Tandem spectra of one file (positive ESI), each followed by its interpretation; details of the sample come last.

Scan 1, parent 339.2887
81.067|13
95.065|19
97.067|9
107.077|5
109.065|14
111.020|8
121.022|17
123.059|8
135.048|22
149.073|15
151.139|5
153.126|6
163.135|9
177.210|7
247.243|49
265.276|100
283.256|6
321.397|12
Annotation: The ion is C21H39O3+. A better scan would help confirm this. Retention 3683 s.

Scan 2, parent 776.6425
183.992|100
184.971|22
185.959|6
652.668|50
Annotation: Ion formula probably C44H89NO7P+. What was isolated is the M+2 isotope of that ion. Retention 3683 s.

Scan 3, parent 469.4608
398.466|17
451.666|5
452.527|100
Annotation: Ion formula probably C30H61O3+. A better scan would help confirm this. Some main peaks are unassigned, so the spectrum may be mixed. Retention 3682 s.

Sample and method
Sample origin: Homo sapiens
Instrument: LTQ Orbitrap Velos
Study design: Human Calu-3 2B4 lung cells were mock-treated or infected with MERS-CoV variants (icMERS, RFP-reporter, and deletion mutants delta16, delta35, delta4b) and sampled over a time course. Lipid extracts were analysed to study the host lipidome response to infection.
Time: 18 hours
Method: lipidomics, positive mode
Material: Calu-3 2B4 cells
Treatment: MERS-CoV delta16 mutant infection
Project: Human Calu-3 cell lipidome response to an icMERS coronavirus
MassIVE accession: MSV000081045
